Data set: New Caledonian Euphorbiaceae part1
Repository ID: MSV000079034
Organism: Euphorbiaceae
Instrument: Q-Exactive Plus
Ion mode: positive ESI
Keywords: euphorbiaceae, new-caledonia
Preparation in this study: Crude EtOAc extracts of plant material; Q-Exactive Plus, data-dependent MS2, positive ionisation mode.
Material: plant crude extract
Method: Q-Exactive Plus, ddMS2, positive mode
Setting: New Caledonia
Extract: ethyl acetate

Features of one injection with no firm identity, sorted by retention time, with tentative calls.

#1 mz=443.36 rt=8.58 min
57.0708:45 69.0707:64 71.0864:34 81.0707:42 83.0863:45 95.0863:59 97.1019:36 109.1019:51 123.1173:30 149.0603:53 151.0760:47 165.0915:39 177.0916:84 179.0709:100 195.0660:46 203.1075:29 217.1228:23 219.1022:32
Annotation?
By mass alone: 123.1173 C9H15+, 109.1019 C8H13+, 97.1019 C7H13+, 95.0863 C7H11+, 83.0863 C6H11+, 81.0707 C6H9+, 71.0864 C5H11+, 69.0707 C5H9+, 57.0708 C4H9+.

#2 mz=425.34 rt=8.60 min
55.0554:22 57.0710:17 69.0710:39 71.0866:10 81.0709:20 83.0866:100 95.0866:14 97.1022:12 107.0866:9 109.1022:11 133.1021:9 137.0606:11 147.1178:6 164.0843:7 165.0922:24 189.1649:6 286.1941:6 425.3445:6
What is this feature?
By mass alone: 165.0922 C10H13O2+, 147.1178 C11H15+, 137.0606 C8H9O2+, 133.1021 C10H13+, 109.1022 C8H13+, 107.0866 C8H11+, 97.1022 C7H13+.

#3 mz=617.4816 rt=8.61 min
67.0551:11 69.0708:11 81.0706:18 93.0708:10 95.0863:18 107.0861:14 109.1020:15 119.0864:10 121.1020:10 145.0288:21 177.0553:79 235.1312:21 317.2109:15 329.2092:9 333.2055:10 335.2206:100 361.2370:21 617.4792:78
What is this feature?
By mass alone: 119.0864 C9H11+, 109.1020 C8H13+, 107.0861 C8H11+, 95.0863 C7H11+, 93.0708 C7H9+, 81.0706 C6H9+, 69.0708 C5H9+, 67.0551 C5H7+.

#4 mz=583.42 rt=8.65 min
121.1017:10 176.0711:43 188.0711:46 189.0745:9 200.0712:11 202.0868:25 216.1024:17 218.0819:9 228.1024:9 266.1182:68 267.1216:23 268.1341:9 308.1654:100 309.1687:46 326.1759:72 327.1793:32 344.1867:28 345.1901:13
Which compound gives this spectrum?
C36H56NO5+; most likely C36H55NO5 as [M+H]+. No structure assigned. The selected precursor is its M+1 isotope peak.

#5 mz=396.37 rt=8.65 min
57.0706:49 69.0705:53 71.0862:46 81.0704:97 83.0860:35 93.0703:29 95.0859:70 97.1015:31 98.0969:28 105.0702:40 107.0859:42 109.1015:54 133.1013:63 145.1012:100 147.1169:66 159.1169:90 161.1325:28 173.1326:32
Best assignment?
By mass alone: 173.1326 C13H17+, 161.1325 C12H17+, 159.1169 C12H15+, 147.1169 C11H15+, 145.1012 C11H13+, 133.1013 C10H13+, 109.1015 C8H13+, 107.0859 C8H11+, 105.0702 C8H9+, 98.0969 C6H12N+, 97.1015 C7H13+, 95.0859 C7H11+, 93.0703 C7H9+, 83.0860 C6H11+, 81.0704 C6H9+, 71.0862 C5H11+, 69.0705 C5H9+, 57.0706 C4H9+.

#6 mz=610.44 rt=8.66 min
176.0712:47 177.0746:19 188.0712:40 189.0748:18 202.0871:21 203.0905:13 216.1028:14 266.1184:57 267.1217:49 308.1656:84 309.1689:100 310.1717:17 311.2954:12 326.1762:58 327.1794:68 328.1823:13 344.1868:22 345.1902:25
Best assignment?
Unassigned.

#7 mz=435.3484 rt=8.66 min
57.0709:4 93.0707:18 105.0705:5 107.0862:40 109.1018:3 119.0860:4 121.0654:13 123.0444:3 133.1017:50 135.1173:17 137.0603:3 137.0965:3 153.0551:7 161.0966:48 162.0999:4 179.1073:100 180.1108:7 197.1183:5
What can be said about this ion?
By mass alone: 153.0551 C8H9O3+, 135.1173 C10H15+, 133.1017 C10H13+, 121.0654 C8H9O+, 107.0862 C8H11+, 105.0705 C8H9+, 93.0707 C7H9+.

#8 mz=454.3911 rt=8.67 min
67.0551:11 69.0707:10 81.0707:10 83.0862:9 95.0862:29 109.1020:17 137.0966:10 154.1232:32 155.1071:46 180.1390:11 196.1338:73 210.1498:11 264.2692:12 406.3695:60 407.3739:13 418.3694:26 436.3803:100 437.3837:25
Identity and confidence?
By mass alone: 155.1071 C9H15O2+, 154.1232 C9H16NO+, 137.0966 C9H13O+, 109.1020 C8H13+, 95.0862 C7H11+, 83.0862 C6H11+, 81.0707 C6H9+, 69.0707 C5H9+, 67.0551 C5H7+.

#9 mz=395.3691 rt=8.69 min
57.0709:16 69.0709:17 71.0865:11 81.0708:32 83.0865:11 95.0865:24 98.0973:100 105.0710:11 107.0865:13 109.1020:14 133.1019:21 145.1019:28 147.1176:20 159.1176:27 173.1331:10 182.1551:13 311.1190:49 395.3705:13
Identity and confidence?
By mass alone: 173.1331 C13H17+, 159.1176 C12H15+, 147.1176 C11H15+, 145.1019 C11H13+, 133.1019 C10H13+, 109.1020 C8H13+, 107.0865 C8H11+, 105.0710 C8H9+, 98.0973 C6H12N+, 95.0865 C7H11+, 83.0865 C6H11+, 81.0708 C6H9+, 71.0865 C5H11+, 69.0709 C5H9+.

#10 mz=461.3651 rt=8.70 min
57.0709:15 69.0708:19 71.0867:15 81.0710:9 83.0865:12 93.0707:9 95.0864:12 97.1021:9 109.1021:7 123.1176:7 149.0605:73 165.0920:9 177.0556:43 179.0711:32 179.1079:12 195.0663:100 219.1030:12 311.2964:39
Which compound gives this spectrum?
By mass alone: 165.0920 C10H13O2+, 123.1176 C9H15+, 109.1021 C8H13+, 97.1021 C7H13+, 95.0864 C7H11+, 93.0707 C7H9+, 83.0865 C6H11+, 69.0708 C5H9+.

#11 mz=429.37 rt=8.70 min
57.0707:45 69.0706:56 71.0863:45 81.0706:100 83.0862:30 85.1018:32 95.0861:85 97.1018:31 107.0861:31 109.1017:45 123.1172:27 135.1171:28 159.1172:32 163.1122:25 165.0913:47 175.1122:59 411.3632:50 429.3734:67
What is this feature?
By mass alone: 163.1122 C11H15O+, 159.1172 C12H15+, 135.1171 C10H15+, 123.1172 C9H15+, 109.1017 C8H13+, 107.0861 C8H11+, 97.1018 C7H13+, 95.0861 C7H11+, 85.1018 C6H13+, 83.0862 C6H11+, 81.0706 C6H9+, 71.0863 C5H11+, 69.0706 C5H9+, 57.0707 C4H9+.

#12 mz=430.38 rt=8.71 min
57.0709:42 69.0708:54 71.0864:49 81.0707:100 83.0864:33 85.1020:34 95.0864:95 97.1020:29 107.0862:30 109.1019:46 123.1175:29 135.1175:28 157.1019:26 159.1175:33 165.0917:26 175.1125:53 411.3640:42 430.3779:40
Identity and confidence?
By mass alone: 159.1175 C12H15+, 157.1019 C12H13+, 135.1175 C10H15+, 123.1175 C9H15+, 109.1019 C8H13+, 107.0862 C8H11+, 97.1020 C7H13+, 95.0864 C7H11+, 85.1020 C6H13+, 83.0864 C6H11+, 81.0707 C6H9+, 71.0864 C5H11+, 69.0708 C5H9+.

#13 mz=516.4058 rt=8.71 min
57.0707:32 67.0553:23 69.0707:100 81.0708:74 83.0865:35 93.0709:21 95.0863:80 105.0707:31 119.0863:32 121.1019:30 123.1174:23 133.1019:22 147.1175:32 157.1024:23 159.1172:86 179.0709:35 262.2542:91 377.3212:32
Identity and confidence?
By mass alone: 159.1172 C12H15+, 147.1175 C11H15+, 133.1019 C10H13+, 123.1174 C9H15+, 119.0863 C9H11+, 105.0707 C8H9+, 95.0863 C7H11+, 93.0709 C7H9+, 83.0865 C6H11+, 81.0708 C6H9+, 69.0707 C5H9+, 57.0707 C4H9+.

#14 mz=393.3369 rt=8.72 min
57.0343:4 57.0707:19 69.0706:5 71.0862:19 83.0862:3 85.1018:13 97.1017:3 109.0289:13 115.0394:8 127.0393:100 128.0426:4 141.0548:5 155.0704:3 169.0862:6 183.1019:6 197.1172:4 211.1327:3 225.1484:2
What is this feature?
By mass alone: 127.0393 C6H7O3+, 115.0394 C5H7O3+, 109.0289 C6H5O2+, 85.1018 C6H13+, 71.0862 C5H11+, 57.0707 C4H9+.

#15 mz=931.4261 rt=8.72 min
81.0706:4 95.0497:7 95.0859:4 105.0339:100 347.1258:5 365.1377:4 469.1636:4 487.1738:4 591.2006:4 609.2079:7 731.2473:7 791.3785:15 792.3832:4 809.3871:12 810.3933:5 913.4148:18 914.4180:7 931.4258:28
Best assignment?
By mass alone: 95.0497 C6H7O+.

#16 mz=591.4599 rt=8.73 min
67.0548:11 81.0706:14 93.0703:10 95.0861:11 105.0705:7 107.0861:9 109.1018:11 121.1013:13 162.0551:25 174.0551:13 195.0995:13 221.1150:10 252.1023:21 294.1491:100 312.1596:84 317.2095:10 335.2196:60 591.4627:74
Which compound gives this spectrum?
By mass alone: 109.1018 C8H13+, 107.0861 C8H11+, 105.0705 C8H9+, 95.0861 C7H11+, 93.0703 C7H9+, 81.0706 C6H9+, 67.0548 C5H7+.

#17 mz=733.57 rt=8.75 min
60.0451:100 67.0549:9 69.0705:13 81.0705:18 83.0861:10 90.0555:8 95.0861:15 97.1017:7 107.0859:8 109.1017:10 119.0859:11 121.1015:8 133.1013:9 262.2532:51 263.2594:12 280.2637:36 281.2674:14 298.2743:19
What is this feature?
By mass alone: 133.1013 C10H13+, 119.0859 C9H11+, 109.1017 C8H13+, 107.0859 C8H11+, 97.1017 C7H13+, 95.0861 C7H11+, 90.0555 C3H8NO2+, 83.0861 C6H11+, 81.0705 C6H9+, 69.0705 C5H9+, 67.0549 C5H7+, 60.0451 C2H6NO+.

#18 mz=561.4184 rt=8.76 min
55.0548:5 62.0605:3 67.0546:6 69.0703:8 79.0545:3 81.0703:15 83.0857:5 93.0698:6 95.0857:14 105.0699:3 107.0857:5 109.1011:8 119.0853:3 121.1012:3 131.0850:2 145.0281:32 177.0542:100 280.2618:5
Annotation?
By mass alone: 109.1011 C8H13+, 107.0857 C8H11+, 95.0857 C7H11+, 93.0698 C7H9+, 83.0857 C6H11+, 81.0703 C6H9+, 69.0703 C5H9+, 67.0546 C5H7+.

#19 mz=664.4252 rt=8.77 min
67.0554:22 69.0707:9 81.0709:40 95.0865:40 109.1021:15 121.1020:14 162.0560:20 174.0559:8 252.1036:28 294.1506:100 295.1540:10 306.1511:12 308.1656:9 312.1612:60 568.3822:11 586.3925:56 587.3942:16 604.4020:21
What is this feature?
By mass alone: 109.1021 C8H13+, 95.0865 C7H11+, 69.0707 C5H9+.

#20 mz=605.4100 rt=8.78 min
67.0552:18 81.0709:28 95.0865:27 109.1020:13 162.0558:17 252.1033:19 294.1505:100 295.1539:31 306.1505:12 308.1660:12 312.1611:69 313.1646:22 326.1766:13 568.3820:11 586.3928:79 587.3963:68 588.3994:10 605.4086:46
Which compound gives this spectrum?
By mass alone: 109.1020 C8H13+, 95.0865 C7H11+, 81.0709 C6H9+, 67.0552 C5H7+.

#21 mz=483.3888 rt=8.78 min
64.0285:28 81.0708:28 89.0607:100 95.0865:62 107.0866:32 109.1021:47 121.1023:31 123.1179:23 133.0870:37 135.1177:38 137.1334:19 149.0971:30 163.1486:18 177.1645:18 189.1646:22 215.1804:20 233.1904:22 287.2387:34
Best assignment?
By mass alone: 163.1486 C12H19+, 149.0971 C10H13O+, 137.1334 C10H17+, 135.1177 C10H15+, 133.0870 C6H13O3+, 123.1179 C9H15+, 109.1021 C8H13+, 107.0866 C8H11+, 95.0865 C7H11+, 89.0607 C4H9O2+, 81.0708 C6H9+.

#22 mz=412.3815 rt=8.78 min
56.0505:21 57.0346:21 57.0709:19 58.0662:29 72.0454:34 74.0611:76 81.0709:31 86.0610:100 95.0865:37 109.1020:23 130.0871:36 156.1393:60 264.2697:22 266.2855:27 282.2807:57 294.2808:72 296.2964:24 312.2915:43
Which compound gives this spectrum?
By mass alone: 156.1393 C9H18NO+, 130.0871 C6H12NO2+, 109.1020 C8H13+, 95.0865 C7H11+, 86.0610 C4H8NO+, 81.0709 C6H9+.

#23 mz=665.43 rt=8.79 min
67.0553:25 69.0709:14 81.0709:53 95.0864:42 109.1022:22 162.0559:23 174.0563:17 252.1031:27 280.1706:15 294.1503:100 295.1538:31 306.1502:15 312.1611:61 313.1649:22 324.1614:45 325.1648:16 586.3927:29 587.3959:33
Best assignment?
By mass alone: 109.1022 C8H13+, 95.0864 C7H11+, 81.0709 C6H9+, 69.0709 C5H9+.

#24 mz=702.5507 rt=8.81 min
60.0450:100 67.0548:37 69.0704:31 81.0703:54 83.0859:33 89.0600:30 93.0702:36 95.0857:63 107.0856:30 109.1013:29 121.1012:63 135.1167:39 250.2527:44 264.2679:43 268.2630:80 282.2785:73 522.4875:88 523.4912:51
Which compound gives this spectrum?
By mass alone: 135.1167 C10H15+, 109.1013 C8H13+, 107.0856 C8H11+, 95.0857 C7H11+, 93.0702 C7H9+, 89.0600 C4H9O2+, 83.0859 C6H11+, 81.0703 C6H9+, 69.0704 C5H9+, 67.0548 C5H7+, 60.0450 C2H6NO+.

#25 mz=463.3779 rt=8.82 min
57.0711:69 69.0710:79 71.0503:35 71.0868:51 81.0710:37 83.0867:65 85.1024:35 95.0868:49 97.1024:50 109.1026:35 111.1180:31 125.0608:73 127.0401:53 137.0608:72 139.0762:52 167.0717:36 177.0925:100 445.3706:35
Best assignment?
By mass alone: 139.0762 C8H11O2+, 137.0608 C8H9O2+, 127.0401 C6H7O3+, 125.0608 C7H9O2+.
